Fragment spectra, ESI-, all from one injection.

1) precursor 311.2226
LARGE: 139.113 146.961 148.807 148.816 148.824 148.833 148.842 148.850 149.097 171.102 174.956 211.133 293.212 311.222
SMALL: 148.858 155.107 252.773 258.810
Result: Ion formula probably C18H31O4-. Much of the strong signal is not assigned to this ion. Retention 473 s. Energy setting: 30.

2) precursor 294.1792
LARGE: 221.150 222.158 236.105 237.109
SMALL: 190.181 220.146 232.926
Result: Ion formula C17H25O4-; adduct and structure open. The selected precursor is its M+1 isotope peak. Retention 467 s. Energy setting: 30.

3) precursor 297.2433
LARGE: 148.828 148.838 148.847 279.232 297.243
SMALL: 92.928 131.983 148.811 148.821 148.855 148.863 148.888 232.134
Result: Reads as inorganic or metal-containing ion. Estimated probability 0.80. Retention 469 s. Energy setting: 30.

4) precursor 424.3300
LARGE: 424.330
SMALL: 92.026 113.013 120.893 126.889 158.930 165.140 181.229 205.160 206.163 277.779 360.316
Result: Likely formula C29H44O2 ([M-H]-, ion C29H43O2-). The selected precursor is its M+1 isotope peak. Estimated probability 0.83. Retention 475 s. Energy setting: 30.

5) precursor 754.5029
LARGE: 277.217 [C18H29O2-] 279.233 [C18H31O2-] 295.228 [C18H31O3-]
SMALL: 78.972 97.039 171.102 [C9H15O3-] 174.815 187.905 492.271 [C23H43NO8P-] 754.503 [precursor]
Result: Likely the lipid PE 36:4;O (C41H74NO9P, [M-H]-). Estimated probability 0.88. Retention 480 s. Energy setting: 30.

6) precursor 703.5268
LARGE: 127.051 [C5H7N2O2-] 145.062 [C5H9N2O3-] 279.233 [C18H31O2-] 423.286 [C23H39N2O5-] 703.526 [precursor]
SMALL: 100.933 128.035 [C5H6NO3-] 158.975 281.248 [C18H33O2-] 346.190 379.295 [C22H39N2O3-] 397.307 [C22H41N2O4-] 403.259 [C23H35N2O4-] 405.275 [C23H37N2O4-] 421.270 [C23H37N2O5-] 441.297 [C23H41N2O6-] 493.337 685.515 [C41H69N2O6- (loss of H2O)]
Result: Ion formula probably C41H71N2O7-. Estimated probability 0.74. Retention 484 s. Energy setting: 30.

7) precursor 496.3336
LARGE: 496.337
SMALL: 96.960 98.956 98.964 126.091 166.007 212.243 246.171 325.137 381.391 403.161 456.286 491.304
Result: Formula candidates: C24H52NO5P2- (score 0.14, explains 43%). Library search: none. Retention 465 s. Energy setting: 30.

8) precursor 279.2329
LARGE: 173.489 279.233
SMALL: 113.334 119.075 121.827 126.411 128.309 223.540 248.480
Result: Ion formula C18H31O2-; adduct and structure open. A better scan would help confirm this. Retention 468 s. Energy setting: 30.

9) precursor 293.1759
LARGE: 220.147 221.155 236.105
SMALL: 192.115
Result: Formula candidates: C17H25O4- (score 0.90, explains 100%). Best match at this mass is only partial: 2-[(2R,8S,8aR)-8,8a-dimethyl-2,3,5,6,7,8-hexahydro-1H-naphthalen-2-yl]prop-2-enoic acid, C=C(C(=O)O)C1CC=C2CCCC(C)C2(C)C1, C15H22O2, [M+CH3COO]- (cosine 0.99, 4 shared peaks). Retention 466 s. Energy setting: 30.

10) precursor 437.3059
LARGE: 205.160 [C14H21O-] 437.306 [precursor]
SMALL: 164.927 170.878 174.956 248.890 409.085
Result: [M-H]- of C29H42O3; probably (2,4-ditert-butylphenyl) 3,5-ditert-butyl-4-hydroxybenzoate, CC(C)(C)c1ccc(OC(=O)c2cc(C(C)(C)C)c(O)c(C(C)(C)C)c2)c(C(C)(C)C)c1 or a near isomer. Estimated probability 0.72. Retention 490 s. Energy setting: 30.
Structure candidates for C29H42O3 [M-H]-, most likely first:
  (2,4-ditert-butylphenyl) 3,5-ditert-butyl-4-hydroxybenzoate, CC(C)(C)c1ccc(OC(=O)c2cc(C(C)(C)C)c(O)c(C(C)(C)C)c2)c(C(C)(C)C)c1, p=48%
  not listed, p=52%

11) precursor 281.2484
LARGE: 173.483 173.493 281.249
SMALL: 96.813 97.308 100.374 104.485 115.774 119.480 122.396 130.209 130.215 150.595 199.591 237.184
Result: Ion formula C18H33O2-; adduct and structure open. A better scan would help confirm this. Retention 488 s. Energy setting: 30.

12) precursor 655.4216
LARGE: 148.815 148.823 148.832 148.841 148.849 205.159 [C14H21O-] 277.181 [C17H25O3-] 347.223 [C21H31O4-] 395.244 [C22H35O6-] 437.254 [C24H37O7-] 655.422 [precursor]
SMALL: 148.807 148.857 275.789 315.818 410.087 544.333 565.168
Result: Ion formula probably C39H59O8-. Another ion of the same compound would help confirm this. Estimated probability 0.74. Retention 476 s. Energy setting: 30.

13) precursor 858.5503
LARGE: 279.233 [C18H31O2-] 281.248 [C18H33O2-] 293.212 [C18H29O3-] 309.207 [C18H29O4-]
SMALL: 127.114 151.082 158.058 231.005 [C8H8O6P-] 281.768 407.278 [C24H39O5-] 422.406 503.313 [C26H48O7P-] 547.481 744.571 817.519 [C43H78O12P- (loss of C2H3N)]
Result: Ion formula probably C45H81NO12P-. A better scan would help confirm this. Estimated probability 0.77. Retention 468 s. Energy setting: 30.

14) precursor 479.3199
LARGE: 479.320 [precursor]
SMALL: 96.960 [HO4S-] 107.983 130.161 139.057 230.950 307.123 358.155 471.737
Result: Tentatively CC(C)C(C)CCC(C)C1CCC2C3CC=C4CC(OS(=O)(=O)O)CCC4(C)C3CCC12C or a related isomer (C28H48O4S, [M-H]-). Class: Steroids and steroid derivatives. Estimated probability 0.63. Retention 464 s. Energy setting: 30.
Structure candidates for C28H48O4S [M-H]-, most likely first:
  CC(C)C(C)CCC(C)C1CCC2C3CC=C4CC(OS(=O)(=O)O)CCC4(C)C3CCC12C, p=20%
  CC1CCC2(C)C(=CCC3C2CCC2(C)C(C(C)CCC(OS(=O)(=O)O)C(C)C)CCC32)C1, p=6%
  not listed, p=74%

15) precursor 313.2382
LARGE: 75.008 [C2H3O3-] 183.139 [C11H19O2-] 201.113 [C10H17O4-] 255.233 [C16H31O2- (loss of C2H2O2)] 295.228 [C18H31O3- (loss of H2O)] 313.238 [precursor]
SMALL: 81.037 86.018 88.978 106.111 126.905 129.092 [C7H13O2-] 218.965 306.703
Result: Likely the lipid FA 18:1;O2 (C18H34O4, [M-H]-). Estimated probability 0.75. Retention 486 s. Energy setting: 30.

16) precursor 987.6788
LARGE: 493.335 [C29H49O4S-]
SMALL: 96.960 [HO4S-]
Result: Ion formula probably C58H99O8S2-. Another ion of the same compound would help confirm this. Estimated probability 0.59. Retention 467 s. Energy setting: 30.

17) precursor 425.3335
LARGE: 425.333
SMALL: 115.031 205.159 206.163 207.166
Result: Ion formula probably C29H43O2-. The selected precursor is its M+2 isotope peak. Retention 469 s. Energy setting: 30.

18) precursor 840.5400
LARGE: 279.233 [C18H31O2-] 293.212 [C18H29O3-]
SMALL: 148.812 148.818 148.824 148.830 148.837 148.842 148.848 148.854 186.045 307.228 [C19H31O3-] 376.836 518.287 669.703 704.530 780.518 [C43H75NO9P- (loss of C2H4O2)]
Result: Likely the lipid PC 36:5;O (C44H78NO9P, [M+HCOO]-). Estimated probability 0.82. Retention 474 s. Energy setting: 30.

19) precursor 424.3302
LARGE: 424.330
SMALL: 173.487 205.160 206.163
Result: Likely formula C29H44O2 ([M-H]-, ion C29H43O2-). The selected precursor is its M+1 isotope peak. Estimated probability 0.83. Retention 466 s. Energy setting: 30.

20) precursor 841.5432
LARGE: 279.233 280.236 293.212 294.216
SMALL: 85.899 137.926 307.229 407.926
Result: Tentatively the lipid PC 36:5;O (C44H78NO9P, [M+HCOO]-). The selected precursor is its M+1 isotope peak. Estimated probability 0.67. Retention 478 s. Energy setting: 30.

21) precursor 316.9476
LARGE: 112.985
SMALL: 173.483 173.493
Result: Reads as inorganic or metal-containing ion. A better scan would help confirm this. Estimated probability 0.78. Retention 472 s. Energy setting: 30.

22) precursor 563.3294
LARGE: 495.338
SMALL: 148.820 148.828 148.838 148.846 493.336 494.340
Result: Formula candidates: C37H43N2O3- (score 0.12, explains 37%). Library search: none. Retention 466 s. Energy setting: 30.

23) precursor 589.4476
LARGE: 112.985 180.973 248.960 277.122 [C19H17O2-] 277.217 [C18H29O2-] 279.232 [C18H31O2-] 291.196 [C18H27O3-] 293.212 [C18H29O3-] 295.228 [C18H31O3-] 309.207 [C18H29O4-] 493.336
SMALL: 146.082 171.102 [C9H15O3-] 217.119 283.264 [C18H35O2-] 311.223 [C18H31O4-] 327.218 [C18H31O5-] 589.446 [precursor]
Result: Ion formula probably C36H61O6-. Estimated probability 0.61. The spectrum may be mixed. Retention 485 s. Energy setting: 30.

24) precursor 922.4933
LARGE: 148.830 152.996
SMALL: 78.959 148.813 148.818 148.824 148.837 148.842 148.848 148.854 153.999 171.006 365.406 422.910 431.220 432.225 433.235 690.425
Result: Tentatively CCC=CC=CC=CCCCCCCCCCC(=O)OCC(O)COP(=O)(O)OCC(O)COP(=O)(O)OCC(O)COC(=O)CCCCCCCCC=CC=CCCCCC or a related isomer (C45H80O15P2, [M-H]-). The selected precursor is its M+1 isotope peak. Estimated probability 0.52. Retention 485 s. Energy setting: 30.

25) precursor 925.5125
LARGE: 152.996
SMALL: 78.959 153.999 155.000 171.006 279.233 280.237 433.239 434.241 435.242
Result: [M-H]- of C45H82O15P2: DLCL 36:4, CCCCCC=CC=CCCCCCCCCC(=O)OCC(O)COP(=O)(O)OCC(O)COP(=O)(O)OCC(O)COC(=O)CCCCCCCCC=CC=CCCCCC, or an isomer much like it. Class: Glycerophospholipids. The selected precursor is its M+2 isotope peak. Estimated probability 0.92. Retention 470 s. Energy setting: 30.

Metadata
Species: Helicoverpa armigera
Mass spectrometer: Thermo Fusion Tribrid Orbitrap
Study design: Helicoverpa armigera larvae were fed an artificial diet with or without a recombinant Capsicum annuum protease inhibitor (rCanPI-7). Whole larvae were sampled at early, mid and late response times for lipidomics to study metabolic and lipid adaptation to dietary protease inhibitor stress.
Sample metadata: medium: artificial diet; time: early response (0.5-6 h); treatment: artificial diet (control); method: negative mode; material: whole larvae
Title: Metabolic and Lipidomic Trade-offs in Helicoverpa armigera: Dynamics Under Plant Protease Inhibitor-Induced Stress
